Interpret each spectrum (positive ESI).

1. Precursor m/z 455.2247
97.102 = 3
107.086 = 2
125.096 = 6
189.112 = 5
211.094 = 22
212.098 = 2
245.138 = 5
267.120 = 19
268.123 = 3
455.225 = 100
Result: Best ion formula, uncertain: C21H36NaO9+. Retention 4.0 min.
Assigned peaks: 97.102 = C7H13+ | 107.086 = C8H11+ | 189.112 = C9H17O4+ | 211.094 = C9H16NaO4+ | 245.138 = C12H21O5+ | 267.120 = C12H20NaO5+ (C9H16O4 lost) | 455.225 = C21H36NaO9+ (precursor)

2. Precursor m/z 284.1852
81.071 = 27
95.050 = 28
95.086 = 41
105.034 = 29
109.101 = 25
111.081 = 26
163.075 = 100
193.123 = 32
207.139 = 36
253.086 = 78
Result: Ion C15H26NO4+, likely [M+NH4]+ of C15H22O4; structure open. Estimated probability 0.80. Retention 3.8 min.
Assigned peaks: 81.071 = C6H9+ | 95.050 = C6H7O+ (C9H19NO3 lost) | 95.086 = C7H11+ (C8H15NO4 lost) | 105.034 = C7H5O+ (C8H21NO3 lost) | 109.101 = C8H13+ (C7H13NO4 lost) | 111.081 = C7H11O+ (C8H15NO3 lost) | 193.123 = C12H17O2+ (C3H9NO2 lost) | 207.139 = C13H19O2+ (C2H7NO2 lost)

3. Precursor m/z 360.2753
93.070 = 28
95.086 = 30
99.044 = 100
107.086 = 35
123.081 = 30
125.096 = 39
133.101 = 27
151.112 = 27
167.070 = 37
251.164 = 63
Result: Small ions: 133.101 C10H13+, 107.086 C8H11+, 99.044 C5H7O2+, 95.086 C7H11+, 93.070 C7H9+. Ranked ion formulas (unconfirmed): C19H38NO5+ 0.49. Retention 3.9 min.

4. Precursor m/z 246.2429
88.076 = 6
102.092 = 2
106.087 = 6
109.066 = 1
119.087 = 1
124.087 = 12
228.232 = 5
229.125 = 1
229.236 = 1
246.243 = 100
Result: The ion is C14H32NO2+. Estimated probability 0.97. Retention 3.7 min.
Assigned peaks: 228.232 = C14H30NO+ (H2O lost) | 246.243 = C14H32NO2+ (precursor)

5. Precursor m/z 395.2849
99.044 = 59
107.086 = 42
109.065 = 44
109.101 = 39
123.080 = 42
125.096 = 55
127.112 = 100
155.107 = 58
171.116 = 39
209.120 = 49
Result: Small ions: 171.116 C13H15+, 109.101 C8H13+, 109.065 C7H9O+, 107.086 C8H11+, 99.044 C5H7O2+. Retention 3.8 min.

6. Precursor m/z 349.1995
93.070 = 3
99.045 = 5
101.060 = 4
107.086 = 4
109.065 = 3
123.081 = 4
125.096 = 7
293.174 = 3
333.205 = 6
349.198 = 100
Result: Small ions: 109.065 C7H9O+, 107.086 C8H11+, 101.060 C5H9O2+, 99.045 C5H7O2+, 93.070 C7H9+. Ranked ion formulas (unconfirmed): C20H29O5+ 0.45. Retention 3.7 min.

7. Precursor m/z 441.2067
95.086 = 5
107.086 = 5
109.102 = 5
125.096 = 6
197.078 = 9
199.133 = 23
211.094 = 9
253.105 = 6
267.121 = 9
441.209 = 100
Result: Best ion formula, uncertain: C20H34NaO9+. Another ion of the same compound would help confirm this. Estimated probability 0.50. Retention 3.8 min.
Assigned peaks: 95.086 = C7H11+ | 107.086 = C8H11+ | 109.102 = C8H13+ | 197.078 = C8H14NaO4+ | 199.133 = C11H19O3+ | 211.094 = C9H16NaO4+ | 253.105 = C11H18NaO5+ (C9H16O4 lost) | 267.121 = C12H20NaO5+ (C8H14O4 lost) | 441.209 = C20H34NaO9+ (precursor)

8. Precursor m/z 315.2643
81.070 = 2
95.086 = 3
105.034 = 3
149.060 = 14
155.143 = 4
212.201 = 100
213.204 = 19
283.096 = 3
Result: Tentatively 2-[3-(decanoylamino)propyl-dimethylazaniumyl]acetate, CCCCCCCCCC(=O)NCCC[N+](C)(C)CC(=O)[O-] (C17H34N2O3, [M+H]+). Estimated probability 0.52. Retention 3.7 min.
Assigned peaks: 149.060 = C9H9O2+ (C8H26N2O lost) | 155.143 = C10H19O+ (C7H16N2O2 lost) | 212.201 = C13H26NO+ (C4H9NO2 lost)
Candidates for C17H34N2O3 [M+H]+, with the chance of each: 0.52 2-[3-(decanoylamino)propyl-dimethylazaniumyl]acetate, CCCCCCCCCC(=O)NCCC[N+](C)(C)CC(=O)[O-] | 0.48 none of these

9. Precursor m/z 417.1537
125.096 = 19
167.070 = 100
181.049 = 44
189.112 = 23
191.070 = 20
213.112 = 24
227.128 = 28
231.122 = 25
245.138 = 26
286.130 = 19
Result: Best ion formula, uncertain: C22H25O8+. Estimated probability 0.56. Retention 3.8 min.
Assigned peaks: 167.070 = C9H11O3+ | 181.049 = C9H9O4+ | 189.112 = C9H17O4+ | 191.070 = C11H11O3+ | 213.112 = C11H17O4+ | 227.128 = C12H19O4+ (C10H6O4 lost) | 231.122 = C11H19O5+ (C11H6O3 lost)

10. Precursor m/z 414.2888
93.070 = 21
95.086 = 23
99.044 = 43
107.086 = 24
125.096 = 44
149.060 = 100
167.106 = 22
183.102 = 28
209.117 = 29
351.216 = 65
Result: Small ions: 107.086 C8H11+, 99.044 C5H7O2+, 95.086 C7H11+, 93.070 C7H9+. Retention 3.7 min.

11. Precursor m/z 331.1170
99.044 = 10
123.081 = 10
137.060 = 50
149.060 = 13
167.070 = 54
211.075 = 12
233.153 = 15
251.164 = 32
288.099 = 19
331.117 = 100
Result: Ion C18H19O6+, likely [M+H]+ of C18H18O6; structure open. Estimated probability 0.79. Retention 3.8 min.
Assigned peaks: 99.044 = C5H7O2+ | 137.060 = C8H9O2+ (C10H10O4 lost) | 149.060 = C9H9O2+ (C9H10O4 lost) | 167.070 = C9H11O3+ (C9H8O3 lost) | 211.075 = C14H11O2+ (C4H8O4 lost) | 288.099 = C16H16O5+• | 331.117 = C18H19O6+ (precursor)

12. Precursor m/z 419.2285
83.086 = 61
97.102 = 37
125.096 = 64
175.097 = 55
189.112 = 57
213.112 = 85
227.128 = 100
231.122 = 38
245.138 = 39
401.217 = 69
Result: Best ion formula, uncertain: C20H35O9+. Retention 3.8 min.
Assigned peaks: 83.086 = C6H11+ | 97.102 = C7H13+ | 175.097 = C8H15O4+ | 189.112 = C9H17O4+ | 213.112 = C11H17O4+ | 227.128 = C12H19O4+ (C8H16O5 lost) | 231.122 = C11H19O5+ (C9H16O4 lost) | 245.138 = C12H21O5+ (C8H14O4 lost) | 401.217 = C20H33O8+ (H2O lost)

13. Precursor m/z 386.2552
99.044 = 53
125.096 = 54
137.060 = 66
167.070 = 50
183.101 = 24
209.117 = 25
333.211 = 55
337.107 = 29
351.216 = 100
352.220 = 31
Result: Small ions: 99.044 C5H7O2+. Retention 3.7 min.

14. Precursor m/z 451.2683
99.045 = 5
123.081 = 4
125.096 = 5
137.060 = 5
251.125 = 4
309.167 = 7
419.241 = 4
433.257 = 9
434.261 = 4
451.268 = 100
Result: Mass differences fit H2O to 433.257. Small ions: 99.045 C5H7O2+. Ranked ion formulas (unconfirmed): C23H40NaO7+ 0.23. Retention 3.9 min.

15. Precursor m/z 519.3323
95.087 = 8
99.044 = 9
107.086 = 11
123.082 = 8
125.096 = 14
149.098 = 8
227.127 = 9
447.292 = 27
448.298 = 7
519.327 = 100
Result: Small ions: 107.086 C8H11+, 99.044 C5H7O2+. Retention 4.0 min.

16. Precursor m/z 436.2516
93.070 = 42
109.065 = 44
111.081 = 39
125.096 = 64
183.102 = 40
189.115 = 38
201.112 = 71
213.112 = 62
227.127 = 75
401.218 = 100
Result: Best ion formula, uncertain: C20H38NO9+. This scan alone may not settle the call. Estimated probability 0.90. Retention 3.9 min.
Assigned peaks: 93.070 = C7H9+ | 109.065 = C7H9O+ | 111.081 = C7H11O+ | 183.102 = C10H15O3+ | 189.115 = C12H15NO+• | 201.112 = C10H17O4+ | 213.112 = C11H17O4+ | 227.127 = C12H19O4+ | 401.218 = C20H33O8+ (H2O + NH3 lost)

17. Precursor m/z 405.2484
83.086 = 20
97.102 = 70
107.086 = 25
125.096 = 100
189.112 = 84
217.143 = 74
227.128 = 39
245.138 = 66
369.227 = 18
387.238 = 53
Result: Best ion formula, uncertain: C20H37O8+. Retention 3.8 min.
Assigned peaks: 83.086 = C6H11+ | 97.102 = C7H13+ | 107.086 = C8H11+ | 189.112 = C9H17O4+ | 217.143 = C11H21O4+ (C9H16O4 lost) | 227.128 = C12H19O4+ (C8H18O4 lost) | 245.138 = C12H21O5+ (C8H16O3 lost) | 369.227 = C20H33O6+ (2 H2O lost) | 387.238 = C20H35O7+ (H2O lost)

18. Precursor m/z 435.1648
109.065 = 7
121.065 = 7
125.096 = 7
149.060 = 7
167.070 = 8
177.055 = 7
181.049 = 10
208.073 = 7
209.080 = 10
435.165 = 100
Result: Best ion formula, uncertain: C22H27O9+. Estimated probability 0.66. Retention 3.9 min.
Assigned peaks: 109.065 = C7H9O+ | 121.065 = C8H9O+ | 149.060 = C9H9O2+ | 167.070 = C9H11O3+ | 177.055 = C10H9O3+ | 181.049 = C9H9O4+ | 208.073 = C11H12O4+• | 209.080 = C11H13O4+ | 435.165 = C22H27O9+ (precursor)

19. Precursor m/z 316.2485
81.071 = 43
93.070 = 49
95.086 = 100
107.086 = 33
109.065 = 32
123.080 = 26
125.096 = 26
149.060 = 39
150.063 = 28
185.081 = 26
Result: Ion C17H34NO4+, likely [M+NH4]+ of C17H30O4; structure open. Estimated probability 0.78. Retention 4.0 min.
Assigned peaks: 81.071 = C6H9+ | 93.070 = C7H9+ | 95.086 = C7H11+ | 107.086 = C8H11+ | 109.065 = C7H9O+ | 149.060 = C9H9O2+ (C8H25NO2 lost)

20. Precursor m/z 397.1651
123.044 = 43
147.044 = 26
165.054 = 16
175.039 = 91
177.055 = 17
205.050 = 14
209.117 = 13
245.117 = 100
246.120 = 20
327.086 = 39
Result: Best ion formula, uncertain: C23H25O6+. Estimated probability 0.68. Retention 3.9 min.
Assigned peaks: 123.044 = C7H7O2+ | 147.044 = C9H7O2+ | 165.054 = C9H9O3+ | 175.039 = C10H7O3+ | 177.055 = C10H9O3+ | 205.050 = C11H9O4+ (C12H16O2 lost) | 209.117 = C12H17O3+ (C11H8O3 lost) | 245.117 = C15H17O3+ (C8H8O3 lost) | 327.086 = C18H15O6+ (C5H10 lost)

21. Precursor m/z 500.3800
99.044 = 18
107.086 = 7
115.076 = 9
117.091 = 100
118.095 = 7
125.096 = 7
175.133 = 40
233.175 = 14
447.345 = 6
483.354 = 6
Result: Tentatively PPG (8), CC(O)COC(C)COC(C)COC(C)COC(C)COC(C)COC(C)COC(C)CO or a related isomer (C24H50O9, [M+NH4]+). Estimated probability 0.57. Retention 3.9 min.
Assigned peaks: 99.044 = C5H7O2+ | 107.086 = C8H11+ | 115.076 = C6H11O2+ | 117.091 = C6H13O2+ | 175.133 = C9H19O3+ | 233.175 = C12H25O4+ | 483.354 = C24H51O9+ (NH3 lost)
Candidates for C24H50O9 [M+NH4]+, with the chance of each: 0.22 PPG (8), CC(O)COC(C)COC(C)COC(C)COC(C)COC(C)COC(C)COC(C)CO | 0.04 CC(O)COC(C)COC(C)COC(C)COCC(C)OCC(C)OCC(C)OCC(C)O | 0.03 OCCCOCCCOCCCOCCCOCCCOCCCOCCCOCCCO | 0.71 none of these

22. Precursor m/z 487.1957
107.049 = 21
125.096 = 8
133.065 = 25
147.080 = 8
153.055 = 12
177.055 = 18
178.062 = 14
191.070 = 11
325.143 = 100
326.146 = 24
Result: Mass differences fit C6H10O5 to 325.143. Ranked ion formulas (unconfirmed): C26H31O9+ 0.88. If C26H31O9+: main product ions: 325.143 C20H21O4+, 191.070 C11H11O3+, 177.055 C10H9O3+, 153.055 C8H9O3+, 147.080 C10H11O+, 133.065 C9H9O+, 107.049 C7H7O+. Retention 3.7 min.

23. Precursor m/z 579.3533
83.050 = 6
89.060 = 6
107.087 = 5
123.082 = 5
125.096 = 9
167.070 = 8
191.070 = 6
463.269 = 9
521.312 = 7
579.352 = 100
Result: Small ions: 89.060 C4H9O2+, 83.050 C5H7O+. Often a marker: 89.060 (polyethylene glycol unit); isomers are possible. Retention 3.9 min.

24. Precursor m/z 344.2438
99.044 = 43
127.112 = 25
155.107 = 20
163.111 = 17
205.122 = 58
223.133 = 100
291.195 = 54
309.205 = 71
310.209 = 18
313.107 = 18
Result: Ion C18H34NO5+, likely [M+NH4]+ of C18H30O5; structure open. Estimated probability 0.91. Retention 3.7 min.
Assigned peaks: 99.044 = C5H7O2+ | 127.112 = C8H15O+ | 155.107 = C9H15O2+ (C9H19NO3 lost) | 163.111 = C11H15O+ (C7H19NO4 lost) | 291.195 = C18H27O3+ (2 H2O + NH3 lost) | 309.205 = C18H29O4+ (H2O + NH3 lost)

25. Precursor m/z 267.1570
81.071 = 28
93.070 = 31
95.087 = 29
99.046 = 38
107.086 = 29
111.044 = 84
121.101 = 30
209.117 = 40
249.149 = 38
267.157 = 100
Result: Best ion formula, uncertain: C13H24NaO4+. Another ion of the same compound would help confirm this. Estimated probability 0.82. Retention 4.0 min.
Assigned peaks: 81.071 = C6H9+ (C7H15NaO4 lost) | 93.070 = C7H9+ (C6H15NaO4 lost) | 107.086 = C8H11+ (C5H13NaO4 lost) | 111.044 = C6H7O2+ (C7H17NaO2 lost) | 267.157 = C13H24NaO4+ (precursor)

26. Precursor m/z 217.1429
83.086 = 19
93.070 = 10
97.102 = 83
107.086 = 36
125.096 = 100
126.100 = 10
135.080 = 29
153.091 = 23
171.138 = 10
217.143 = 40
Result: Tentatively azelaic acid monoethyl ester, CCOC(=O)CCCCCCCC(=O)O (C11H20O4, [M+H]+). Estimated probability 0.55. Retention 4.0 min.
Assigned peaks: 83.086 = C6H11+ (C5H10O4 lost) | 93.070 = C7H9+ (C4H12O4 lost) | 97.102 = C7H13+ (C4H8O4 lost) | 107.086 = C8H11+ (C3H10O4 lost) | 153.091 = C9H13O2+ (C2H8O2 lost) | 171.138 = C10H19O2+ (CH2O2 lost) | 217.143 = C11H21O4+ (precursor)
Candidates for C11H20O4 [M+H]+, with the chance of each: 0.55 azelaic acid monoethyl ester, CCOC(=O)CCCCCCCC(=O)O | 0.03 Undecanedioic acid, O=C(O)CCCCCCCCCC(=O)O | 0.42 none of these

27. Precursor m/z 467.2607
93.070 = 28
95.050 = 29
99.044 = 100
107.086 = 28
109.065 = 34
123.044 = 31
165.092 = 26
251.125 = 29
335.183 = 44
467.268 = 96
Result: Small ions: 165.092 C10H13O2+, 109.065 C7H9O+, 107.086 C8H11+, 99.044 C5H7O2+, 95.050 C6H7O+, 93.070 C7H9+. Ranked ion formulas (unconfirmed): C20H39N2O10+ 0.13. Retention 3.9 min.

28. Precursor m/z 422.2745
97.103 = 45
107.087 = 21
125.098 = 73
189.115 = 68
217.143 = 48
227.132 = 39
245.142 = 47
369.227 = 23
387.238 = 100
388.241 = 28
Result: Best ion formula, uncertain: C20H40NO8+. This scan alone may not settle the call. Estimated probability 0.81. Retention 3.8 min.
Assigned peaks: 189.115 = C12H15NO+• | 217.143 = C11H21O4+ | 227.132 = C15H17NO+• | 369.227 = C20H33O6+ (2 H2O + NH3 lost) | 387.238 = C20H35O7+ (H2O + NH3 lost)

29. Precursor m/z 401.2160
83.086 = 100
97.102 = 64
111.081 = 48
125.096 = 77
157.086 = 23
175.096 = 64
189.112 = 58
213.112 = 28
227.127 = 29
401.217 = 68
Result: Best ion formula, uncertain: C20H33O8+. Estimated probability 0.70. Retention 3.8 min.
Assigned peaks: 83.086 = C6H11+ | 97.102 = C7H13+ | 111.081 = C7H11O+ | 157.086 = C8H13O3+ | 175.096 = C8H15O4+ | 189.112 = C9H17O4+ | 213.112 = C11H17O4+ (C9H16O4 lost) | 227.127 = C12H19O4+ (C8H14O4 lost) | 401.217 = C20H33O8+ (precursor)

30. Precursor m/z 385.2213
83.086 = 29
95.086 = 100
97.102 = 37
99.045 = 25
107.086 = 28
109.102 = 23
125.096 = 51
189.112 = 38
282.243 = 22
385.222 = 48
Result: Best ion formula, uncertain: C20H33O7+. Another ion of the same compound would help confirm this. Estimated probability 0.88. Retention 4.0 min.
Assigned peaks: 83.086 = C6H11+ | 95.086 = C7H11+ | 97.102 = C7H13+ | 99.045 = C5H7O2+ | 107.086 = C8H11+ | 109.102 = C8H13+ | 189.112 = C9H17O4+ (C11H16O3 lost) | 385.222 = C20H33O7+ (precursor)

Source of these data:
Source given for the study: environmental samples
MS platform: Q-Exactive
Preparation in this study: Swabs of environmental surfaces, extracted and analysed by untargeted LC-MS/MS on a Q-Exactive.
Setting: human habitat
Material: environmental swab
Data set: MS Human Habitat Group 2
MassIVE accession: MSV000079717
